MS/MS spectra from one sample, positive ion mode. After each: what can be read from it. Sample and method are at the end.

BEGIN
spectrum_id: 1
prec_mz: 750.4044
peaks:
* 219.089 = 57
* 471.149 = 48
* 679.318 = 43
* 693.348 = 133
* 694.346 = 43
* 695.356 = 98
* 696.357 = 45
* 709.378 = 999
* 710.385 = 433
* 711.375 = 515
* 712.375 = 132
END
Formula candidates: C37H61NNaO13+ (score 0.11, explains 91%). Observed at 13.7 min.

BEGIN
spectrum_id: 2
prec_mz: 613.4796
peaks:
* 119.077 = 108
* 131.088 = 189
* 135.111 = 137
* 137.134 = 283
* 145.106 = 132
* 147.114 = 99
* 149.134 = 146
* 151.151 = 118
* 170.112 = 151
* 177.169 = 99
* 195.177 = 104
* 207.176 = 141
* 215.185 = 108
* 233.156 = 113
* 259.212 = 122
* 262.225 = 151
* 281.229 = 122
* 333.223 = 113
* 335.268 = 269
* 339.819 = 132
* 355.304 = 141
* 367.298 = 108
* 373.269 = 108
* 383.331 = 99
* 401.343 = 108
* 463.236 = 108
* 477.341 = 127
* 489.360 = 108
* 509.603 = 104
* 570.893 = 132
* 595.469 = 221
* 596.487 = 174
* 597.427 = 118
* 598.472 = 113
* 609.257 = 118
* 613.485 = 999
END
Ion formula probably C39H65O5+. A better scan would help confirm this. Some main peaks are unassigned, so the spectrum may be mixed. Observed at 11.2 min.

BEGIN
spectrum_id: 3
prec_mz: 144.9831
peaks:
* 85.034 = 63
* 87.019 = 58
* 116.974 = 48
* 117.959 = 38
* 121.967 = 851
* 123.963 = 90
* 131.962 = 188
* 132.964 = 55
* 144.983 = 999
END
Ion formula probably C5H2N2NaS+. A better scan would help confirm this. Observed at 11.5 min.

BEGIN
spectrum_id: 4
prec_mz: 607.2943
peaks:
* 152.078 = 13
* 216.000 = 31
* 323.255 = 13
* 327.848 = 15
* 357.244 = 15
* 375.191 = 14 <C20H27N2O5+>
* 388.163 = 14 <C23H22N3O3+>
* 405.206 = 18
* 421.227 = 14 <C29H29N2O+>
* 431.198 = 38
* 432.194 = 28 <C30H26NO2+>
* 432.233 = 19 <C31H30NO+>
* 445.207 = 20
* 446.279 = 13
* 447.225 = 21 <C27H31N2O4+>
* 448.220 = 28 <C26H30N3O4+>
* 460.234 = 32
* 461.239 = 30 <C28H33N2O4+>
* 489.255 = 13 <C33H33N2O2+>
* 489.287 = 18
* 500.849 = 13
* 505.226 = 16 <C31H29N4O3+>
* 505.551 = 13
* 506.239 = 16 <C32H32N3O3+>
* 507.269 = 20
* 518.215 = 16
* 533.262 = 31
* 534.257 = 28
* 535.285 = 21
* 536.279 = 47 <C35H38NO4+>
* 546.829 = 15
* 558.753 = 14
* 578.261 = 13 <C35H36N3O5+>
* 587.717 = 13
* 604.966 = 13
* 607.294 = 999 <precursor>
END
Ion formula probably C36H39N4O5+. A better scan would help confirm this. Confidence 0.74. Observed at 10.3 min.
Possible structures for C36H38N4O5 [M+H]+ (probability): C=CC1=C(C)C2=NC1=CC1=NC(=CC3=NC(=Cc4[nH]c(c(=C(C)O)c4C)=C2)C(C)=C3CCC(=O)OC)C(CCC(=O)OC)=C1C: 0.13 | C=CC1=C(C)C2=NC1=Cc1[nH]c(c(=C(C)O)c1C)=CC1=NC(=CC3=NC(=C2)C(C)=C3CCC(=O)OC)C(CCC(=O)OC)=C1C: 0.12 | C=Cc1c(C)c2cc3[nH]c(c(C)c3C=C)c(=O)c3nc(cc4[nH]c(cc1[nH]2)c(C)c4CCC(=O)OC)C(CCC(=O)OC)=C3C: 0.07 | C=Cc1c(C)c2cc3nc(cc4[nH]c(cc5nc(cc1[nH]2)C1(C)OC51C=C)c(C)c4CCC(=O)OC)C(CCC(=O)OC)=C3C: 0.06 | C=CC1=C(C)C2=NC1=CC1=C(O)C(C)(C=C)C(=CC3=NC(=CC4=NC(=C2)C(C)=C4CCC(=O)OC)C(CCC(=O)OC)=C3C)N1: 0.04 | not listed: 0.58

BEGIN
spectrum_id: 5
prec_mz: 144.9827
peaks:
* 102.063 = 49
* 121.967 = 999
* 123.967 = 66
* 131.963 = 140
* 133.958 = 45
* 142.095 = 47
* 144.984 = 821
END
Reads as inorganic or metal-containing ion. Confidence 0.80. Observed at 10.9 min.

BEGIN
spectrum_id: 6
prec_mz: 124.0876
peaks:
* 83.059 = 34 <C4H7N2+>
* 102.952 = 9
* 124.088 = 999 <precursor>
END
Ion formula probably C6H10N3+. A better scan would help confirm this. Confidence 0.82. Observed at 13.9 min.

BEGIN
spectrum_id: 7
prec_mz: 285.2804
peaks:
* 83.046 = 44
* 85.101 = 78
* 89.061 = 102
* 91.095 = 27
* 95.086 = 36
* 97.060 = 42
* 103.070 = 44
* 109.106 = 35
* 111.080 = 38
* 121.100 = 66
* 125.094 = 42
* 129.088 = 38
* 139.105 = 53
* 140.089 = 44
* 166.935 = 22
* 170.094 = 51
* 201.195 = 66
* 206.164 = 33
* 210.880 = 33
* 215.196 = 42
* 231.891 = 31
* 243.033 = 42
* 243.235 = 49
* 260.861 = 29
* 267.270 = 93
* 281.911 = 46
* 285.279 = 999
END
Ion formula probably C18H37O2+. Observed at 11.1 min.

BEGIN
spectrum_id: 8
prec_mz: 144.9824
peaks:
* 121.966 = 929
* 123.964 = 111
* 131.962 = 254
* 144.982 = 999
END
Reads as inorganic or metal-containing ion. Confidence 0.80. Observed at 13.9 min.

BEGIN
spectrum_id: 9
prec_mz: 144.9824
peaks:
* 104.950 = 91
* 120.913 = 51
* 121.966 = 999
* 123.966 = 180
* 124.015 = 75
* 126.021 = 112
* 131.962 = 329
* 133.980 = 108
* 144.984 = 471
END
Reads as inorganic or metal-containing ion. Confidence 0.80. Observed at 10.4 min.

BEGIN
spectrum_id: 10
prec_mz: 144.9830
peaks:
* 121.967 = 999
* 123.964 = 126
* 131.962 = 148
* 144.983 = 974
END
Reads as inorganic or metal-containing ion. Confidence 0.80. Observed at 12.2 min.

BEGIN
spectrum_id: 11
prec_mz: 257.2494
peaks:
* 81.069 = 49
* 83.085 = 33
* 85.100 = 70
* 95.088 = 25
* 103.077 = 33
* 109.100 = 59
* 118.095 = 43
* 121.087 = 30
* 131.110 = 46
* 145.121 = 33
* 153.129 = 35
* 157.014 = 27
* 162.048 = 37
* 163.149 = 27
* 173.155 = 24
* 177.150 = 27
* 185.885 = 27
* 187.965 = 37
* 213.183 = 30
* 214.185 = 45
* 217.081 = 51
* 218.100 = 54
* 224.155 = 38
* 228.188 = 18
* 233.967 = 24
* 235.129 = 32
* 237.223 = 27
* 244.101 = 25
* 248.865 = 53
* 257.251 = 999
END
Unassigned. Observed at 10.1 min.

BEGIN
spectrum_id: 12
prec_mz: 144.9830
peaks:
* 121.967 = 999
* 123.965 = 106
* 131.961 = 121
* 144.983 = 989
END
Reads as inorganic or metal-containing ion. Confidence 0.80. Observed at 13.1 min.

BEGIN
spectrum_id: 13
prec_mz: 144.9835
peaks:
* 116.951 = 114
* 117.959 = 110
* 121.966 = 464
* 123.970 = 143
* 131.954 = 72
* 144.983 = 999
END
Ion formula probably C5H2N2NaS+. A better scan would help confirm this. Observed at 9.8 min.

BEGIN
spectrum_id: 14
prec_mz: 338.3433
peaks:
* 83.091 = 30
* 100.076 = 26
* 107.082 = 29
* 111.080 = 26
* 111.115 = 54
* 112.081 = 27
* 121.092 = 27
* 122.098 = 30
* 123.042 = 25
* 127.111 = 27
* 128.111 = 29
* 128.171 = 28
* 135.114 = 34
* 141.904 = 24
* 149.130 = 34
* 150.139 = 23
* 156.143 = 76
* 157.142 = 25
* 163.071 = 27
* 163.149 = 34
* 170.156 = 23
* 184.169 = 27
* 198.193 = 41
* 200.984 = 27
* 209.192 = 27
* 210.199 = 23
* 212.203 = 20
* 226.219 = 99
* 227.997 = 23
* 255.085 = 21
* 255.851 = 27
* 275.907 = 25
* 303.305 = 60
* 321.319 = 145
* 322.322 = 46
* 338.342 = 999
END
Ion formula probably C22H44NO+. Observed at 11.4 min.

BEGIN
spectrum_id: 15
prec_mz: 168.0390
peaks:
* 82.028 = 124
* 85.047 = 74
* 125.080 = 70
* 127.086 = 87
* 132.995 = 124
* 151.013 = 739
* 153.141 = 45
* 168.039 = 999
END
Formula candidates: C6H6N3O3+ (score 0.90, explains 46%). Top candidate: [M+H]+ of C6H5N3O3. Mass differences fit NH3 to 151.013. Observed at 13.7 min.

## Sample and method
Organism: Citrus medica
Instrument: maXis 4G
Study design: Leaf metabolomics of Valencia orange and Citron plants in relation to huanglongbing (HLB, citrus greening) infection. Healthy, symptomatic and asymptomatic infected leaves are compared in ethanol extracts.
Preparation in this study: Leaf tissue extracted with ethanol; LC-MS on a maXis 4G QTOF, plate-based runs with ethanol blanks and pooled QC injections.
Extract: ethanol
Material: leaf
Strain: Citron
Study: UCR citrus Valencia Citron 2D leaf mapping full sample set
Tags: citrus, HLB, greening, leaf, orange, citron
